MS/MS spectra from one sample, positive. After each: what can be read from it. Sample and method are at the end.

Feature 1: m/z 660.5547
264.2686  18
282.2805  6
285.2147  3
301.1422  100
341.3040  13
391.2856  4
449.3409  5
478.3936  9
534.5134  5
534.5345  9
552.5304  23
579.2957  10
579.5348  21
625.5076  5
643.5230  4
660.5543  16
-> Likely formula C41H70O5 ([M+NH4]+, ion C41H74NO5+). Class: Glycerolipids. This scan alone may not settle the call. RT 7.8 min.
Assigned peaks: 264.2686: C18H34N+ | 282.2805: C18H36NO+ | 301.1422: C18H21O4+ | 341.3040: C21H41O3+ | 552.5304: C39H68O+• | 579.5348: C37H71O4+ | 660.5543: C41H74NO5+ precursor

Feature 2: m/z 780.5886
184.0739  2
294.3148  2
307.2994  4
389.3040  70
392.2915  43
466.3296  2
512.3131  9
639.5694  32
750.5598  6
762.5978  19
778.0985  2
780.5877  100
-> A weak lead: PE O-40:5, C45H82NO7P, [M+H]+. RT 7.6 min.
Assigned peaks: 307.2994: C21H39O+ | 389.3040: C25H41O3+ | 392.2915: C20H43NO4P+ | 512.3131: C27H47NO6P+ | 639.5694: C43H75O3+ | 780.5877: C45H83NO7P+ precursor

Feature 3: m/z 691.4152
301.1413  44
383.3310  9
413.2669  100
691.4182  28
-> Tentative composition C40H60NaO8+. RT 11.5 min.
Assigned peaks: 301.1413: C16H22NaO4+ | 691.4182: C40H60NaO8+ precursor

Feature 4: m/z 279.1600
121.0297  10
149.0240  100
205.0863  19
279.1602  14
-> [M+H]+ of C16H22O4; a weak lead is Dibutyl phthalate, CCCCOC(=O)c1ccccc1C(=O)OCCCC or something close to it. Class: Benzene and substituted derivatives. RT 7.5 min.
Assigned peaks: 149.0240: C8H5O3+ | 205.0863: C12H13O3+ | 279.1602: C16H23O4+ precursor
Structure candidates for C16H22O4 [M+H]+, most likely first: Octyl hydrogen phthalate, CCCCCCCCOC(=O)c1ccccc1C(=O)O 30% | Dibutyl phthalate, CCCCOC(=O)c1ccccc1C(=O)OCCCC 19% | Diisobutyl phthalate, CC(C)COC(=O)c1ccccc1C(=O)OCC(C)C 5% | none of these 46%

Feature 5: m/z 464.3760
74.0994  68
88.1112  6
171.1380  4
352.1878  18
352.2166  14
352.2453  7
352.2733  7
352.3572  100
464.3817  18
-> Tentative composition C25H54NO4S+. RT 8.9 min.

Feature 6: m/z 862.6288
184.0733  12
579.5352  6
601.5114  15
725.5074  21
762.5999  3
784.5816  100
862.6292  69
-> Likely the lipid PC 42:6 (C50H88NO8P, [M+H]+). This scan alone may not settle the call. RT 7.1 min.
Assigned peaks: 184.0733: C5H15NO4P+ | 579.5352: C37H71O4+ | 862.6292: C50H89NO8P+ precursor

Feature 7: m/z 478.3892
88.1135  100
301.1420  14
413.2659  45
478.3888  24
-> Tentative composition C29H52NO4+. This scan alone may not settle the call. RT 9.6 min.

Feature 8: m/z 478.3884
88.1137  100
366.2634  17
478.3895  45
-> Tentative composition C29H52NO4+. Some main peaks are unassigned, so the spectrum may be mixed. RT 8.9 min.

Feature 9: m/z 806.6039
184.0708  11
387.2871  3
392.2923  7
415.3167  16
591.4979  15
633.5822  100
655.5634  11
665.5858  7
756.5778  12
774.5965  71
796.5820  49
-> Tentative composition C47H85NO7P+. RT 7.8 min.

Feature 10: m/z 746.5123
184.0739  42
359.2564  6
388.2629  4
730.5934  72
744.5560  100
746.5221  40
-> Tentative composition C43H73NO7P+. This scan alone may not settle the call. Some main peaks are unassigned, so the spectrum may be mixed. RT 5.9 min.

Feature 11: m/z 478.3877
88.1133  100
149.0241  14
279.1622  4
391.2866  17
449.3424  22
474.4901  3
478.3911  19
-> Tentative composition C29H52NO4+. This scan alone may not settle the call. RT 7.8 min.

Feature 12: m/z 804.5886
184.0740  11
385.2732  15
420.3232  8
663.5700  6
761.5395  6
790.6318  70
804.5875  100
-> Tentative composition C45H84NNaO7P+. This scan alone may not settle the call. RT 7.7 min.

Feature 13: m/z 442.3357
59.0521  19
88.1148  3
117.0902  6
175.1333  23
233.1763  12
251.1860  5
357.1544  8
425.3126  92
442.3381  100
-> [M+NH4]+ of C21H44O8; probably PPG (7), CC(O)COC(C)COC(C)COC(C)COC(C)COC(C)COC(C)CO or a near isomer. Class: Organooxygen compounds. RT 11.5 min.
Assigned peaks: 117.0902: C6H13O2+ | 175.1333: C9H19O3+ | 233.1763: C12H25O4+ | 251.1860: C12H27O5+ | 425.3126: C21H45O8+ | 442.3381: C21H48NO8+ precursor
Structure candidates for C21H44O8 [M+NH4]+, most likely first: PPG (7), CC(O)COC(C)COC(C)COC(C)COC(C)COC(C)COC(C)CO 32% | CC(O)COCC(C)OCC(C)OCC(C)OCC(C)OCC(C)OCC(C)O 7% | OCCCOCCCOCCCOCCCOCCCOCCCOCCCO 6% | none of these 55%

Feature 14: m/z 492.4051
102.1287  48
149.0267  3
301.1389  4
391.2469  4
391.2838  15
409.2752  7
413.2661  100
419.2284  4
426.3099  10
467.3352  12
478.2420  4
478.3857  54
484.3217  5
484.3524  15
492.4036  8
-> Tentative composition C30H54NO4+. This scan alone may not settle the call. Some main peaks are unassigned, so the spectrum may be mixed. RT 8.6 min.

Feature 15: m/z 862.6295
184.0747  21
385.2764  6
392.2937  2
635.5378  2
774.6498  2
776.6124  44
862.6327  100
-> Ion formula C50H89NO8P+; adduct and structure open. RT 7.3 min.

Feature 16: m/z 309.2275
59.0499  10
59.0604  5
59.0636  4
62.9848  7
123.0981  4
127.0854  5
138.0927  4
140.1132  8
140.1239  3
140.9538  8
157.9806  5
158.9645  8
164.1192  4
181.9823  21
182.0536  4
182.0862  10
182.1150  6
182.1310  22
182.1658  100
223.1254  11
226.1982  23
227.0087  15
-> Low-mass fragments fit 59.0604 C2H7N2+, 59.0499 C3H7O+. RT 9.8 min.

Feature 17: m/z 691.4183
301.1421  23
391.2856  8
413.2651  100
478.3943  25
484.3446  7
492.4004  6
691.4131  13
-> Likely formula C40H60O8 ([M+Na]+, ion C40H60NaO8+). This scan alone may not settle the call. RT 8.6 min.
Assigned peaks: 301.1421: C16H22NaO4+ | 391.2856: C24H39O4+ | 413.2651: C24H38NaO4+ | 691.4131: C40H60NaO8+ precursor
Structure candidates for C40H60O8 [M+Na]+, most likely first: CCC(C)C(=O)c1c(O)c(CC=C(C)C)c(O)c(C(CCCCC(C)C)c2c(O)c(CC=C(C)C)c(O)c(C(O)C(C)CC)c2O)c1O (in silico) 11% | none of these 89%

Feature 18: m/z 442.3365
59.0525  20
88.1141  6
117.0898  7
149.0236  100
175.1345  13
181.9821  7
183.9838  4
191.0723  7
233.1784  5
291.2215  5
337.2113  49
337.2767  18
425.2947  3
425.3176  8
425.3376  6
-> Tentative composition C21H48NO8+. The call may need more than this one scan. RT 8.2 min.

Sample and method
Run type: pooled QC
Method: QTOF positive mode
Study: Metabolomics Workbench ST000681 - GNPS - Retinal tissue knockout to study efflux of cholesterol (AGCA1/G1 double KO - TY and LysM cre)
